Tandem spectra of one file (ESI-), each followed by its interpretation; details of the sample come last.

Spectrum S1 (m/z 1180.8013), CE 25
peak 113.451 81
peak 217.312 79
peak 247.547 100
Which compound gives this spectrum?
Composition C61H114NO20-; not identified further. This scan alone may not settle the call. Much of the strong signal is not assigned to this ion. Elutes at 13.8 min.

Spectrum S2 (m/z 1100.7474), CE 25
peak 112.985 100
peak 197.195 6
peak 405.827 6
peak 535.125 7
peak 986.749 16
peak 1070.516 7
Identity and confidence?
Tentative composition C57H107NNaO17-. Another ion of the same compound would help confirm this. Elutes at 14.0 min.
Peak formulas, by exact mass: 986.749: C53H105NNaO13-; 112.985: C2H2NaO4-

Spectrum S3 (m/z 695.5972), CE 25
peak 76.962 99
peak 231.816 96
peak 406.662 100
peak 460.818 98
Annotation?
Likely inorganic or metal-containing ion. Elutes at 13.7 min.

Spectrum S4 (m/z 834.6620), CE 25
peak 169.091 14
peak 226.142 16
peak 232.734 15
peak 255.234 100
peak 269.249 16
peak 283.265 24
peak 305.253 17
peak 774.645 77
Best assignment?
Tentative composition C46H93NO9P-. Class: Glycerophospholipids. Elutes at 13.9 min.
Peak formulas, by exact mass: 283.265: C18H35O2-; 269.249: C17H33O2-; 255.234: C16H31O2-

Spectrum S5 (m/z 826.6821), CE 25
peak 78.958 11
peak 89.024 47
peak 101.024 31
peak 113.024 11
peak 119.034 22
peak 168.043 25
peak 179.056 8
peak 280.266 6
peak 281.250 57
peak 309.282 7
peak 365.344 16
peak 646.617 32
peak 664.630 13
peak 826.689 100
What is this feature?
Precursor loses C6H10O5 to 664.630, C6H12O6 to 646.617. Formula: undetermined. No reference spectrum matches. Elutes at 14.0 min.

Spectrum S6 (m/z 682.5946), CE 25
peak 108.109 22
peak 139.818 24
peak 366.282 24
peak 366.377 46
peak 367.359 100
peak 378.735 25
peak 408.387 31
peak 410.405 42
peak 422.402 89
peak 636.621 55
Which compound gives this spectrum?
Composition C42H81ClNO3-; not identified further. Another ion of the same compound would help confirm this. Elutes at 14.0 min.

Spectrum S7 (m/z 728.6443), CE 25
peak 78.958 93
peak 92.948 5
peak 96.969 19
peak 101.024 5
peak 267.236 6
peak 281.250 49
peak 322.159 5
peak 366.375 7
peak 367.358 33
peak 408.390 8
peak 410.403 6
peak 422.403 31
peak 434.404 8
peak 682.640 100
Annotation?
Composition C43H86NO7-; not identified further. Elutes at 13.9 min.

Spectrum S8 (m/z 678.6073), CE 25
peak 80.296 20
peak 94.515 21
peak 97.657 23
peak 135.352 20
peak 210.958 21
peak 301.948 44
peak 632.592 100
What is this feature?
Tentative composition C42H80NO5-. Much of the strong signal is not assigned to this ion. Elutes at 14.0 min.

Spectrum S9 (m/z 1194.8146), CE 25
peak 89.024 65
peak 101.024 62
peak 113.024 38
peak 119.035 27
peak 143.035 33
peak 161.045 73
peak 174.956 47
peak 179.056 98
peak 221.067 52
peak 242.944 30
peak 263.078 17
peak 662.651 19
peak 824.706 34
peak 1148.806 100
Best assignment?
Tentative composition C62H116NO20-. This scan alone may not settle the call. Elutes at 14.0 min.
Peak formulas, by exact mass: 1148.806: C61H114NO18- (CH2O2 lost); 263.078: C10H15O8-; 221.067: C8H13O7-; 179.056: C6H11O6-; 161.045: C6H9O5-; 143.035: C6H7O4-; 119.035: C4H7O4-; 113.024: C5H5O3-; 101.024: C4H5O3-

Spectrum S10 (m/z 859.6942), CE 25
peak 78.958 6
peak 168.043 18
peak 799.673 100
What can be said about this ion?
Likely formula C47H95N2O6P ([M+HCOO]-, ion C48H96N2O8P-). Elutes at 13.9 min.
Peak formulas, by exact mass: 799.673: C46H92N2O6P- (C2H4O2 lost); 168.043: C4H11NO4P-

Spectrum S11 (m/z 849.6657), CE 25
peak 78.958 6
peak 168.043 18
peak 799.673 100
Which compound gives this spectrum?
Tentative composition C47H95ClN2O6P-. Elutes at 13.9 min.

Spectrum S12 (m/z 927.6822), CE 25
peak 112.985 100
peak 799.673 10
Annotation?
Composition C49H97N2NaO10P-; not identified further. Another ion of the same compound would help confirm this. Elutes at 13.9 min.

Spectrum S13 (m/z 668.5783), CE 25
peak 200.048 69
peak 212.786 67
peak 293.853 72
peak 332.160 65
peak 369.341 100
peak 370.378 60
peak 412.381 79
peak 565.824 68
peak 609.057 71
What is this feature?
Composition C41H79ClNO3-; not identified further. Another ion of the same compound would help confirm this. Elutes at 13.7 min.

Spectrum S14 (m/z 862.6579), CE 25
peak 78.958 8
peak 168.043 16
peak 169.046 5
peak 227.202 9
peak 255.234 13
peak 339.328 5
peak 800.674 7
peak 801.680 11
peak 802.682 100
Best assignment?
Tentative composition C47H93NO10P-. The spectrum may be mixed. Elutes at 13.8 min.

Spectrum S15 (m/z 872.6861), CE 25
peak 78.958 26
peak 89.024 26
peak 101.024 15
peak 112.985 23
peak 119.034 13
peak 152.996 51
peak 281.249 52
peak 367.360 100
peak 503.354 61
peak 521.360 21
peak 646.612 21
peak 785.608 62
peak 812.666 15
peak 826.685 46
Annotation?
Formula: undetermined. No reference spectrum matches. The spectrum may be mixed. Elutes at 14.0 min.

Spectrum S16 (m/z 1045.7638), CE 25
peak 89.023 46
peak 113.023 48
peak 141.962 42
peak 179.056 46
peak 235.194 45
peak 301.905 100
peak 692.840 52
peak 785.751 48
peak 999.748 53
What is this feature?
Tentative composition C57H106NO15-. The selected precursor is its M+1 isotope peak. Elutes at 13.9 min.

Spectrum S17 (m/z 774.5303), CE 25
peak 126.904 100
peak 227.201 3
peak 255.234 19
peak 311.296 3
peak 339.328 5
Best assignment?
Tentative composition C41H77NO10P-. This scan alone may not settle the call. Much of the strong signal is not assigned to this ion. Elutes at 14.0 min.

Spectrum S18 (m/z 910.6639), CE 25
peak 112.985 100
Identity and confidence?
Composition C49H93NNaO12-; not identified further. Another ion of the same compound would help confirm this. Elutes at 13.7 min.

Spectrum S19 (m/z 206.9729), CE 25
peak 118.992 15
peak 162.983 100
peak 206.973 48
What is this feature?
Likely inorganic or metal-containing ion. This scan alone may not settle the call. Elutes at 13.8 min.

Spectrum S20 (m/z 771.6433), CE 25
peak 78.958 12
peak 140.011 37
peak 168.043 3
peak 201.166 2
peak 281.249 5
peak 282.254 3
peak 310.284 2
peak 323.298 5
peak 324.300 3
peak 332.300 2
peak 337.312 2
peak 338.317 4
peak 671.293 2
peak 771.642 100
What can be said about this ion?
Tentative composition C44H88N2O6P-. Elutes at 14.1 min.
Peak formulas, by exact mass: 771.642: C44H88N2O6P- precursor; 337.312: C22H41O2-; 281.249: C18H33O2-; 201.166: C15H21-; 168.043: C4H11NO4P-; 140.011: C2H7NO4P-

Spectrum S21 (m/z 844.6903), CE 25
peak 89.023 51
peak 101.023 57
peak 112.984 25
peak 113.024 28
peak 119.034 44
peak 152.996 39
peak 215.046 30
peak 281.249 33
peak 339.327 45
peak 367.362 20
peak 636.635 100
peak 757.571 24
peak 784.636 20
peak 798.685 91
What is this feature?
Composition C48H94NO10-; not identified further. Elutes at 14.0 min.

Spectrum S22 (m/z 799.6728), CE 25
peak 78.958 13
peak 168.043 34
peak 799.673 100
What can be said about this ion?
Likely formula C46H93N2O6P ([M-H]-, ion C46H92N2O6P-). Elutes at 13.8 min.
Peak formulas, by exact mass: 799.673: C46H92N2O6P- precursor; 168.043: C4H11NO4P-

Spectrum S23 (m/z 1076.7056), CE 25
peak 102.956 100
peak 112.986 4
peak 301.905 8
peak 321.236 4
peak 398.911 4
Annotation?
Tentative composition C55H104ClNNaO15-. Another ion of the same compound would help confirm this. Elutes at 13.7 min.

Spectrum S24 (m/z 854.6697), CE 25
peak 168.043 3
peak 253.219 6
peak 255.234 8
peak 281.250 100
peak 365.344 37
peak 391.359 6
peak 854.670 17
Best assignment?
Likely formula C49H94NO8P ([M-H]-, ion C49H93NO8P-). Elutes at 13.7 min.
Peak formulas, by exact mass: 854.670: C49H93NO8P- precursor; 391.359: C26H47O2-; 365.344: C24H45O2-; 281.250: C18H33O2-; 255.234: C16H31O2-; 253.219: C16H29O2-
Possible structures for C49H94NO8P [M-H]- (probability): CCCCCCCCC=CCCCCCCCCCCCCCC(=O)OCC(COP(=O)(O)OCCN(C)C)OC(=O)CCCCCCCC=CCCCCCCCC: 8%; CCCCCCC=CCCCCCCCCCC(=O)OCC(COP(=O)(O)OCCN(C)C)OC(=O)CCCCCCCCCCCCCC=CCCCCCCCC: 7%; something else: 85%

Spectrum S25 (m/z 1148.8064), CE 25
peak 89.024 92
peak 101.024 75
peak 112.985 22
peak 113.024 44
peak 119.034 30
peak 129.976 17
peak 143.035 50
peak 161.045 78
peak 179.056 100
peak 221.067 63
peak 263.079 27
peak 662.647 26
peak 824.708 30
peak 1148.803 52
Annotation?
Tentative composition C61H114NO18-. Another ion of the same compound would help confirm this. Elutes at 14.0 min.
Peak formulas, by exact mass: 1148.803: C61H114NO18- precursor; 662.647: C43H84NO3-; 263.079: C10H15O8-; 221.067: C8H13O7-; 179.056: C6H11O6-; 161.045: C6H9O5-; 143.035: C6H7O4-

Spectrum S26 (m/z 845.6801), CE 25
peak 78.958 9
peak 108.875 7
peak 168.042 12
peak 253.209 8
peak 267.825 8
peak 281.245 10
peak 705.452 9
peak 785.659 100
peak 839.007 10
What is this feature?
Tentative composition C47H94N2O8P-. This scan alone may not settle the call. Elutes at 13.8 min.
Peak formulas, by exact mass: 785.659: C45H90N2O6P- (C2H4O2 lost)

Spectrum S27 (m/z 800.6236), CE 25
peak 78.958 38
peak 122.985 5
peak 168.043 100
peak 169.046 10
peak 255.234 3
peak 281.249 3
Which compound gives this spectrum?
Tentative composition C45H87NO8P-. This scan alone may not settle the call. The spectrum may be mixed. Elutes at 14.0 min.
Peak formulas, by exact mass: 168.043: C4H11NO4P-

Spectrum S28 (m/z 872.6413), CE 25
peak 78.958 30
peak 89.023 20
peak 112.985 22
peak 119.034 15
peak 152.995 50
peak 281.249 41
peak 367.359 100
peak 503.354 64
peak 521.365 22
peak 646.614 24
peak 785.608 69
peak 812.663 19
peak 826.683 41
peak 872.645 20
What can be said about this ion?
Tentative composition C48H91NO10P-. The spectrum may be mixed. Elutes at 14.0 min.
Peak formulas, by exact mass: 872.645: C48H91NO10P- precursor; 785.608: C45H86O8P- (C3H5NO2 lost); 521.365: C30H52NO4P-•; 367.359: C24H47O2-; 281.249: C18H33O2-; 152.995: C3H6O5P-

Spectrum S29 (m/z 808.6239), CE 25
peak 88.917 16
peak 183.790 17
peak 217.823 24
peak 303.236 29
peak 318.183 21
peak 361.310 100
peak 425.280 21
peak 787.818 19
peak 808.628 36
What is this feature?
Tentative composition C47H87NO7P-. This scan alone may not settle the call. Elutes at 13.9 min.

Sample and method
Source: Homo sapiens
Acquired on: ABI Sciex 6600 TripleTOF
Material: Cultured cells
Strain: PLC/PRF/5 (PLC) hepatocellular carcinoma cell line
Genotype: wild type
This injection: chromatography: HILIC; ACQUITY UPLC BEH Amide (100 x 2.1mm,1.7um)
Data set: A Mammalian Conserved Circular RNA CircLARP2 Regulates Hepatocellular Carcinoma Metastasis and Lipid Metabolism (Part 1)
